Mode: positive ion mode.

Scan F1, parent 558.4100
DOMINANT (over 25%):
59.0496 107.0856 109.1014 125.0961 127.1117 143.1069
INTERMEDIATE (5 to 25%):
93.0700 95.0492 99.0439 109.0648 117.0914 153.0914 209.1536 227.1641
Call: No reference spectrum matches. No formula scored well. By mass alone: 143.1069 C8H15O2+, 117.0914 C6H13O2+, 109.1014 C8H13+, 107.0856 C8H11+, 93.0700 C7H9+, 59.0496 C3H7O+. Eluted at 4.3 min.

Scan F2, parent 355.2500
DOMINANT (over 25%):
107.0856 [C8H11+] 167.1069 [C10H15O2+] 355.2460 [C20H35O5+ precursor]
INTERMEDIATE (5 to 25%):
69.0702 [C5H9+] 81.0701 [C6H9+] 93.0699 [C7H9+] 95.0855 [C7H11+] 109.1013 [C8H13+] 111.0805 [C7H11O+] 121.1012 125.0964 133.1011 145.1011 [C11H13+] 149.0963 [C10H13O+]
Call: Ion formula probably C20H35O5+. Confidence 0.72. Eluted at 4.4 min.

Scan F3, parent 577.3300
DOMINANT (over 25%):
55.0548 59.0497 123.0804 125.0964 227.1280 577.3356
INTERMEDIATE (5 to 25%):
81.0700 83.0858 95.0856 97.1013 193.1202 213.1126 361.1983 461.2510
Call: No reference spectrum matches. No formula scored well. By mass alone: 97.1013 C7H13+, 95.0856 C7H11+, 83.0858 C6H11+, 81.0700 C6H9+, 59.0497 C3H7O+, 55.0548 C4H7+. Eluted at 4.5 min.

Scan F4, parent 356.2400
DOMINANT (over 25%):
81.0702 [C6H9+] 83.0856 [C6H11+] 91.0542 [C7H7+] 93.0700 [C7H9+] 95.0856 [C7H11+] 97.1013 [C7H13+] 105.0699 [C8H9+] 107.0858 [C8H11+] 109.1013 [C8H13+] 111.0806 [C7H11O+] 121.1013 123.0805 125.0962 151.1118 [C10H15O+]
Call: Ion formula probably C17H35NNaO5+. Another ion of the same compound would help confirm this. Confidence 0.85. Eluted at 4.6 min.

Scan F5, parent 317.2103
DOMINANT (over 25%):
95.0857 [C7H11+] 317.2094 [C20H29O3+ precursor]
INTERMEDIATE (5 to 25%):
67.0546 [C5H7+] 69.0703 [C5H9+] 81.0701 [C6H9+] 83.0858 [C6H11+] 97.1012 [C7H13+] 109.1013 [C8H13+] 123.1169 [C9H15+] 159.1172 [C12H15+] 197.1328 [C15H17+] 239.2371 253.1946 [C19H25+ loss of CH2O2 + H2O] 271.2054 [C19H27O+ loss of CH2O2]
Call: Composition C20H29O3+; not identified further. Class: Prenol lipids. A better scan would help confirm this. Confidence 0.97. Eluted at 5.2 min.

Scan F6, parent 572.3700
DOMINANT (over 25%):
89.0598 97.1013 [C7H13+] 107.0856 [C8H11+] 125.0962 189.1122 [C9H17O4+] 227.1280 [C12H19O4+] 245.1383 275.2003 [C18H27O2+] 293.2108 [C18H29O3+]
INTERMEDIATE (5 to 25%):
71.0859 [C5H11+] 81.0701 [C6H9+] 93.0699 [C7H9+] 109.1012 [C8H13+] 537.3409
Call: Ion formula probably C30H55NO7P+. A better scan would help confirm this. Confidence 0.84. Eluted at 5.3 min.

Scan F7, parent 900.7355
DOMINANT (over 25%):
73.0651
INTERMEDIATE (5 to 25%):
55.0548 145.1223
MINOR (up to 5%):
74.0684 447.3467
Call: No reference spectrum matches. No formula scored well. By mass alone: 73.0651 C4H9O+, 55.0548 C4H7+. Eluted at 5.6 min.

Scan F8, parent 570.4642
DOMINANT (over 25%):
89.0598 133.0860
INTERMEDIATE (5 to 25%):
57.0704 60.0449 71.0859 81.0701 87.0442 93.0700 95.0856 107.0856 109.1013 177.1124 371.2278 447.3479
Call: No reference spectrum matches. No formula scored well. By mass alone: 109.1013 C8H13+, 107.0856 C8H11+, 95.0856 C7H11+, 93.0700 C7H9+, 89.0598 C4H9O2+, 87.0442 C4H7O2+, 81.0701 C6H9+, 71.0859 C5H11+, 60.0449 C2H6NO+, 57.0704 C4H9+. Eluted at 5.6 min.

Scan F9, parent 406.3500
DOMINANT (over 25%):
143.1068 [C8H15O2+] 171.1381 [C10H19O2+]
INTERMEDIATE (5 to 25%):
57.0704 [C4H9+] 71.0859 [C5H11+] 81.0701 [C6H9+] 95.0856 [C7H11+] 109.1012 [C8H13+] 283.2629
MINOR (up to 5%):
83.0855 85.1012 [C6H13+] 89.0596 97.1012 121.1009 144.1099
Call: Ion formula probably C22H48NO5+. A better scan would help confirm this. Confidence 0.66. Eluted at 5.8 min.
Ranked candidates for C22H44O5 [M+NH4]+: 2-[2-(2-decoxyethoxy)ethoxy]ethyl hexanoate, CCCCCCCCCCOCCOCCOCCOC(=O)CCCCC, p=39%; none of these, p=61%

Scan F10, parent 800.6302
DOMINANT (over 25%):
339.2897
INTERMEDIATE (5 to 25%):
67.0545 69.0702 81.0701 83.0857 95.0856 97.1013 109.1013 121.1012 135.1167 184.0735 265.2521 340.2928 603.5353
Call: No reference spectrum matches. No formula scored well. By mass alone: 135.1167 C10H15+, 109.1013 C8H13+, 97.1013 C7H13+, 95.0856 C7H11+, 83.0857 C6H11+, 81.0701 C6H9+, 69.0702 C5H9+, 67.0545 C5H7+. Eluted at 5.9 min.

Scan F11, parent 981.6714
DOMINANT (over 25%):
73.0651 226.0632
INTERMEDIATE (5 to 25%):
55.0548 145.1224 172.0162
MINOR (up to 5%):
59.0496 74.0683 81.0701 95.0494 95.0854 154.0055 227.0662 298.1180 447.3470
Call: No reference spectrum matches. No formula scored well. By mass alone: 73.0651 C4H9O+, 55.0548 C4H7+. Eluted at 5.9 min.

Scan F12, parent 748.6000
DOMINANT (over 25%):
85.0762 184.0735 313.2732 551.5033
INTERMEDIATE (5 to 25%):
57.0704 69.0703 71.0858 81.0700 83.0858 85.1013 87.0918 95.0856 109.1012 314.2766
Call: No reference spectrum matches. No formula scored well. By mass alone: 109.1012 C8H13+, 95.0856 C7H11+, 87.0918 C4H11N2+, 85.1013 C6H13+, 85.0762 C4H9N2+, 83.0858 C6H11+, 81.0700 C6H9+, 71.0858 C5H11+, 69.0703 C5H9+, 57.0704 C4H9+. Eluted at 6.0 min.

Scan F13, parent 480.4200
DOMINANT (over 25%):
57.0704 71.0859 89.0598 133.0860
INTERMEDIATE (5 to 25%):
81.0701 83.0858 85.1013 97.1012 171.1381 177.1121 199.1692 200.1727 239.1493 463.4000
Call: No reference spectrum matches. No formula scored well. By mass alone: 97.1012 C7H13+, 89.0598 C4H9O2+, 85.1013 C6H13+, 83.0858 C6H11+, 81.0701 C6H9+, 71.0859 C5H11+, 57.0704 C4H9+. Eluted at 6.0 min.

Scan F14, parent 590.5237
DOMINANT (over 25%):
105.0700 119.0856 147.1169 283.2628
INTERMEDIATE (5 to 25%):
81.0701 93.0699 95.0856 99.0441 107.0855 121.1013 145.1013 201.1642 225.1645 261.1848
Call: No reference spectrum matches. No formula scored well. By mass alone: 147.1169 C11H15+, 145.1013 C11H13+, 119.0856 C9H11+, 107.0855 C8H11+, 105.0700 C8H9+, 95.0856 C7H11+, 93.0699 C7H9+, 81.0701 C6H9+. Eluted at 6.0 min.

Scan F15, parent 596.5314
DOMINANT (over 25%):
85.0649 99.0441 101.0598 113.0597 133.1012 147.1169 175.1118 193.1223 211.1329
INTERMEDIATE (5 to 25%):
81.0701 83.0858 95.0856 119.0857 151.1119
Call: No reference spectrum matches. No formula scored well. By mass alone: 147.1169 C11H15+, 119.0857 C9H11+, 95.0856 C7H11+, 85.0649 C5H9O+, 83.0858 C6H11+, 81.0701 C6H9+. Eluted at 6.1 min.

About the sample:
Species: Homo sapiens
MS platform: Q Exactive
Study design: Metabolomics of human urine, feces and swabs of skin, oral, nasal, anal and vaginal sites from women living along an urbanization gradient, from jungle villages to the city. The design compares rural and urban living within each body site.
Sample metadata: extract: ethanol-water (9:1); material: arm skin; method: C18 positive ESI, Q Exactive; clinical group: healthy
Dataset: Amerindians UrbanizationGradient
Tags: feces, urine, skin, urban
